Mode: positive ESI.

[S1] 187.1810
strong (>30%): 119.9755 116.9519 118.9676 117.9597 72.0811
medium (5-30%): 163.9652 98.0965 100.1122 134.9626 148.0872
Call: Tentative composition C10H23N2O+. The call may need more than this one scan. Much of the strong signal is not assigned to this ion. Elutes at 434 s.

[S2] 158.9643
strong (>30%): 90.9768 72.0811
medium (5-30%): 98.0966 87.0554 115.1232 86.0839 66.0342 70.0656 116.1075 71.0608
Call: No confident match or formula. Elutes at 435 s.

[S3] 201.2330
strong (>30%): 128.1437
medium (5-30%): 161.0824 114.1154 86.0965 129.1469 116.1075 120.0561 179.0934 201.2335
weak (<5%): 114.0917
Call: Likely formula C12H28N2 ([M+H]+, ion C12H29N2+). Estimated probability 0.82. Elutes at 436 s.
Peaks: m/z 201.2335 C12H29N2+ precursor; m/z 128.1437 C8H18N+ loss of C4H11N; m/z 86.0965 C5H12N+
Chance of each structure for C12H28N2 [M+H]+: N,N,N',N'-tetraethylbutane-1,4-diamine, CCN(CC)CCCCN(CC)CC (0.21); not listed (0.79)

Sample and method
Organism: Homo sapiens
Acquired on: Q Exactive
Material: serum
Study: U19 T1000 Serum Untargeted Metabolomics
